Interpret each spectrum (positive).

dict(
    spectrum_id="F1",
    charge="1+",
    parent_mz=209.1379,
    ions={59.0491: (100.0, "C3H7O+"), 59.0524: 13.1, 89.0599: (34.7, "C4H9O2+"), 98.8688: 8.5, 103.0754: (18.6, "C5H11O2+")}
)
[M+H]+ of C9H20O5, probably COCCOCCOCCOCCO. It comes off at 0.9 min. Energy setting: 50.
Possible structures for C9H20O5 [M+H]+ (probability): 79% COCCOCCOCCOCCO | 21% none of these

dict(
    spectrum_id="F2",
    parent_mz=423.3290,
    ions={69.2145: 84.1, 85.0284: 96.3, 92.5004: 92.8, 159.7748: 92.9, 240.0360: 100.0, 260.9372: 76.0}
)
Ion formula C25H44NO4+; adduct and structure open. The selected precursor is its M+1 isotope peak. The spectrum may be mixed. It comes off at 0.9 min. Energy setting: 50.

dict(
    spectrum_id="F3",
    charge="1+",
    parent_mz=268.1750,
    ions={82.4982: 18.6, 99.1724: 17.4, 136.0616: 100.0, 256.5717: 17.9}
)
Ion formula C11H26NO6+; adduct and structure open. A better scan would help confirm this. It comes off at 0.9 min. Energy setting: 50.

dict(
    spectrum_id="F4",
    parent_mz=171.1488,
    ions={46.0650: (97.9, "C2H8N+"), 55.0541: (26.0, "C4H7+"), 57.0699: (45.9, "C4H9+"), 72.0446: (100.0, "C3H6NO+ (C6H13N lost)"), 89.0708: (49.4, "C3H9N2O+ (C6H10 lost)"), 115.1225: (24.2, "C6H15N2+ (C3H4O lost)"), 130.1589: 25.1, 171.1506: (40.5, "precursor")}
)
[M+H]+ of C9H18N2O, probably 3-Cyclohexyl-1,1-dimethylurea, CN(C)C(=O)NC1CCCCC1. It comes off at 0.9 min. Energy setting: 50.
Possible structures for C9H18N2O [M+H]+ (probability): 88% 3-Cyclohexyl-1,1-dimethylurea, CN(C)C(=O)NC1CCCCC1 | 12% none of these

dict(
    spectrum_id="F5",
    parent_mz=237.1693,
    ions={59.0491: (100.0, "C3H7O+"), 64.5070: 10.6, 87.0441: (24.5, "C4H7O2+"), 103.0757: (14.4, "C5H11O2+"), 158.3747: 10.9}
)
Likely formula C11H24O5 ([M+H]+, ion C11H25O5+). It comes off at 0.9 min. Energy setting: 50.

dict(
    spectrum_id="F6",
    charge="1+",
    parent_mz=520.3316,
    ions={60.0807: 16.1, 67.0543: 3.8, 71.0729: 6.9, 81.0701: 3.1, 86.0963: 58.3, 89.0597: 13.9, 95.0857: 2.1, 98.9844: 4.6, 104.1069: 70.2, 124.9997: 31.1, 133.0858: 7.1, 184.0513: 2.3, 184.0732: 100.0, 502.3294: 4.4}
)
Fragments with one fitting formula: 133.0858 C6H13O3+, 104.1069 C5H14NO+, 89.0597 C4H9O2+, 86.0963 C5H12N+, 60.0807 C3H10N+. Often a marker: 104.1069 (choline); isomers are possible. It comes off at 0.9 min. Energy setting: 50.

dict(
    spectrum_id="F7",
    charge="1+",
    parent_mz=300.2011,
    ions={67.0630: 3.1, 76.8767: 2.6, 89.0596: (100.0, "C4H9O2+"), 93.9050: 3.9, 115.0561: 8.2, 130.0865: 4.9, 133.0858: (38.1, "C6H13O3+"), 159.0847: 4.2, 160.1915: 2.8, 177.1123: 4.8, 178.9560: 2.9, 283.1750: (8.7, "C12H27O7+ (NH3 lost)")}
)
[M+NH4]+ of C12H26O7, probably Hexaethylene glycol, OCCOCCOCCOCCOCCOCCO. It comes off at 1.0 min. Energy setting: 50.
Possible structures for C12H26O7 [M+NH4]+ (probability): 90% Hexaethylene glycol, OCCOCCOCCOCCOCCOCCO | 10% none of these

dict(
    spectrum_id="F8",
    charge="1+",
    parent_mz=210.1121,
    ions={68.7817: 10.2, 77.6612: 9.5, 104.6141: 11.7, 136.0757: (89.8, "C8H10NO+ (C3H6O2 lost)"), 150.0916: (12.9, "C9H12NO+ (C2H4O2 lost)"), 150.7344: 10.5, 210.1125: (100.0, "precursor")}
)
Likely formula C11H15NO3 ([M+H]+, ion C11H16NO3+). It comes off at 0.9 min. Energy setting: 50.
Possible structures for C11H15NO3 [M+H]+ (probability): 10% methyl 2-[4-(dimethylamino)phenyl]-2-hydroxyacetate, COC(=O)C(O)c1ccc(N(C)C)cc1 | 90% none of these

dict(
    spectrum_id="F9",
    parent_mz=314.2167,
    ions={59.0491: (100.0, "C3H7O+"), 89.0600: (32.4, "C4H9O2+"), 103.0751: (39.9, "C5H11O2+"), 108.8675: 14.8, 213.1897: 11.8}
)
Likely formula C13H28O7 ([M+NH4]+, ion C13H32NO7+). It comes off at 0.9 min. Energy setting: 50.
Possible structures for C13H28O7 [M+NH4]+ (probability): 47% hexaethylene glycol monomethyl ether, COCCOCCOCCOCCOCCOCCO | 29% COCCOCCOCCOCCOCOCCOC | 24% none of these

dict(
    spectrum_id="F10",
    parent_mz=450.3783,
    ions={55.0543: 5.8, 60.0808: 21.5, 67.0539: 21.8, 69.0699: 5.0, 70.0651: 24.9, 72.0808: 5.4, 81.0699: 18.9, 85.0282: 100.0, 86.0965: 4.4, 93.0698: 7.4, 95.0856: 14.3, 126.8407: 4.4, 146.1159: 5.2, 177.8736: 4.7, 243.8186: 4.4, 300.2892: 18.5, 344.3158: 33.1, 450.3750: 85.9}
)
Formula candidates: C24H52NO6+, score 0.79. Assuming C24H52NO6+: assigned ions: 344.3158 C20H42NO3+, 300.2892 C18H38NO2+, 95.0856 C7H11+, 93.0698 C7H9+, 85.0282 C4H5O2+, 81.0699 C6H9+, 69.0699 C5H9+, 67.0539 C5H7+, 55.0543 C4H7+. The spectrum may be mixed. It comes off at 0.9 min. Energy setting: 50.

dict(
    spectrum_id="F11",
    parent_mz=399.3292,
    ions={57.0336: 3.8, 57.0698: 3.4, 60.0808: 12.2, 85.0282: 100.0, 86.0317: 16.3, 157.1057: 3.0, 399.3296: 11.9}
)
Ion formula C23H44NO4+; adduct and structure open. The selected precursor is its M+1 isotope peak. It comes off at 0.9 min. Energy setting: 50.

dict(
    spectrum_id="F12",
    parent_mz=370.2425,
    ions={60.0807: 24.6, 85.0283: (100.0, "C4H5O2+"), 234.0622: 13.4, 322.9840: 16.1, 347.3459: 15.5}
)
Ion formula C16H36NO8+; adduct and structure open. A better scan would help confirm this. The spectrum may be mixed. It comes off at 0.9 min. Energy setting: 50.

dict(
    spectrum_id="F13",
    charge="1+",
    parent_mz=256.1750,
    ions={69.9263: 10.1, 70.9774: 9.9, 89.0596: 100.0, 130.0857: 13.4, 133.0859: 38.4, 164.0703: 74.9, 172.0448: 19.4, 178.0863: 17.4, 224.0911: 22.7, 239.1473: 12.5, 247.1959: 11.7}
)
Best ion formula, uncertain: C10H26NO6+. It comes off at 1.0 min. Energy setting: 50.

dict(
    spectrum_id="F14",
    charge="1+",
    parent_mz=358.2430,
    ions={59.0491: (32.7, "C3H7O+"), 85.0284: (100.0, "C4H5O2+"), 89.0597: (23.8, "C4H9O2+"), 103.0752: (17.5, "C5H11O2+"), 301.2575: 16.0}
)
[M+NH4]+ of C15H32O8; best candidate, uncertain: COCCOCCOCCOCCOCCOCCOCCO. It comes off at 0.9 min. Energy setting: 50.
Possible structures for C15H32O8 [M+NH4]+ (probability): 63% COCCOCCOCCOCCOCCOCCOCCO | 37% none of these

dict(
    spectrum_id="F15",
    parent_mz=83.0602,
    ions={42.0338: (100.0, "C2H4N+ (C2H3N lost)"), 47.3799: 2.1, 47.6868: 2.3, 64.5606: 2.0, 83.0602: (12.8, "precursor")}
)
Ion formula C4H7N2+; adduct and structure open. A better scan would help confirm this. It comes off at 0.9 min. Energy setting: 50.

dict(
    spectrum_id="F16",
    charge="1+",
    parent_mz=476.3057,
    ions={89.0593: (100.0, "C4H9O2+"), 125.8974: 18.6, 133.0858: (42.7, "C6H13O3+"), 180.1838: 19.3, 232.8735: 22.8}
)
[M+NH4]+ of C20H42O11, probably decaethylene glycol, OCCOCCOCCOCCOCCOCCOCCOCCOCCOCCO. It comes off at 1.0 min. Energy setting: 50.
Possible structures for C20H42O11 [M+NH4]+ (probability): 83% decaethylene glycol, OCCOCCOCCOCCOCCOCCOCCOCCOCCOCCO | 17% none of these

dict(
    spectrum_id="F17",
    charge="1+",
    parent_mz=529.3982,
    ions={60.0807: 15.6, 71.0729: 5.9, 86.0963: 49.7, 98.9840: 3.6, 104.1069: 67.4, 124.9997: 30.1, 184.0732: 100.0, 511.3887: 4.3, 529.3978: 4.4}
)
Fragments with one fitting formula: 104.1069 C5H14NO+, 86.0963 C5H12N+, 60.0807 C3H10N+. Often a marker: 104.1069 (choline); isomers are possible. Formula candidates: C25H58N2O7P+, score 0.09. It comes off at 1.0 min. Energy setting: 50.

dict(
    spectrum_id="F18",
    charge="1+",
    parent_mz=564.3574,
    ions={87.0440: (22.6, "C4H7O2+"), 89.0595: (100.0, "C4H9O2+"), 104.1074: 12.3, 115.0558: 10.7, 133.0860: (28.8, "C6H13O3+"), 184.0728: (10.5, "C9H12O4+•"), 336.1752: 10.7, 344.8307: 9.7, 372.0642: 9.8, 461.1751: 9.5}
)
[M+NH4]+ of C24H50O13; best candidate, uncertain: dodecaethylene glycol, OCCOCCOCCOCCOCCOCCOCCOCCOCCOCCOCCOCCO. It comes off at 0.9 min. Energy setting: 50.
Possible structures for C24H50O13 [M+NH4]+ (probability): 55% dodecaethylene glycol, OCCOCCOCCOCCOCCOCCOCCOCCOCCOCCOCCOCCO | 45% none of these

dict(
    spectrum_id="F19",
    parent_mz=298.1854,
    ions={57.4171: 21.9, 59.0492: (27.4, "C3H7O+"), 79.5692: 24.0, 87.0441: (100.0, "C4H7O2+"), 94.7594: 21.7, 211.1849: 24.5}
)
Likely formula C12H24O7 ([M+NH4]+, ion C12H28NO7+). A better scan would help confirm this. It comes off at 0.9 min. Energy setting: 50.
Possible structures for C12H24O7 [M+NH4]+ (probability): 17% O=CCOCCOCCOCCOCCOCCO | 6% 1,4,7,10,13,16-hexaoxacyclooctadecan-2-ol, OC1COCCOCCOCCOCCOCCO1 | 77% none of these

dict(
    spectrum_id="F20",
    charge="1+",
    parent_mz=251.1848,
    ions={59.0490: (100.0, "C3H7O+"), 135.6750: 9.7, 245.2028: 11.7}
)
[M+H]+ of C12H26O5; best candidate, uncertain: Tetrapropylene glycol, CC(O)COC(C)COC(C)COC(C)CO. A better scan would help confirm this. It comes off at 0.9 min. Energy setting: 50.
Possible structures for C12H26O5 [M+H]+ (probability): 66% Tetrapropylene glycol, CC(O)COC(C)COC(C)COC(C)CO | 6% CC(O)COC(C)COCC(C)OCC(C)O | 28% none of these

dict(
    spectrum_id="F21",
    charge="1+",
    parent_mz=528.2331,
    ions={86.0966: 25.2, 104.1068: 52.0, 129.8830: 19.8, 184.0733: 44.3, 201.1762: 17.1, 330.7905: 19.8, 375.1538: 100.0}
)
Fragments with one fitting formula: 104.1068 C5H14NO+, 86.0966 C5H12N+. Often a marker: 104.1068 (choline); isomers are possible. Formula candidates: C27H34N3O8+, score 0.38. It comes off at 0.9 min. Energy setting: 50.

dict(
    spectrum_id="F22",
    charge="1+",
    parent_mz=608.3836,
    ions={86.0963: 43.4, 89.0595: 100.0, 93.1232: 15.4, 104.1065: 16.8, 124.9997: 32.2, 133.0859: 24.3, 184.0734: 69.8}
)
Fragments with one fitting formula: 133.0859 C6H13O3+, 104.1065 C5H14NO+, 89.0595 C4H9O2+, 86.0963 C5H12N+. Often a marker: 133.0859 (polyethylene glycol unit), 104.1065 (choline), 89.0595 (polyethylene glycol unit); isomers are possible. Formula candidates: C30H60NO7P2+, score 0.41. It comes off at 0.9 min. Energy setting: 50.

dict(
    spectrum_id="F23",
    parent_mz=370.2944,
    ions={54.9737: 3.7, 57.0336: (5.3, "C3H5O+"), 60.0808: (9.3, "C3H10N+"), 85.0282: (100.0, "C4H5O2+"), 89.0596: 5.7, 259.7571: 3.6, 326.7200: 3.6, 370.2953: (10.7, "precursor")}
)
Likely formula C21H40NO4 ([M]+, ion C21H40NO4+). The spectrum may be mixed. It comes off at 0.9 min. Energy setting: 50.

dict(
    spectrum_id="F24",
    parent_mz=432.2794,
    ions={71.8820: 12.4, 78.0749: 10.7, 81.0445: 10.1, 85.0425: 10.3, 89.0596: (100.0, "C4H9O2+"), 105.0703: (13.4, "C8H9+"), 107.0857: (25.8, "C8H11+"), 119.0855: (68.1, "C9H11+"), 121.0731: 11.7, 133.0859: (35.2, "C6H13O3+"), 135.0807: (20.9, "C9H11O+"), 210.1108: 11.2, 248.2170: 10.3}
)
[M+NH4]+ of C18H38O10, probably Nonaethylene glycol, OCCOCCOCCOCCOCCOCCOCCOCCOCCO. Likely class: Organooxygen compounds. It comes off at 1.0 min. Energy setting: 50.
Possible structures for C18H38O10 [M+NH4]+ (probability): 85% Nonaethylene glycol, OCCOCCOCCOCCOCCOCCOCCOCCOCCO | 15% none of these

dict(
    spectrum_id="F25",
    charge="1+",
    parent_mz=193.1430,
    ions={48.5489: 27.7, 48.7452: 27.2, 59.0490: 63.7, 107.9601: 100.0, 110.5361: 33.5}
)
Ion formula C9H21O4+; adduct and structure open. A better scan would help confirm this. Some main peaks are unassigned, so the spectrum may be mixed. It comes off at 0.9 min. Energy setting: 50.

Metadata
Source: Homo sapiens (uninfected)
Instrument: Thermo Orbitrap Exploris 240
Time: 8 h
Material: red blood cells
Dose: 41 µM
Health: uninfected
Sample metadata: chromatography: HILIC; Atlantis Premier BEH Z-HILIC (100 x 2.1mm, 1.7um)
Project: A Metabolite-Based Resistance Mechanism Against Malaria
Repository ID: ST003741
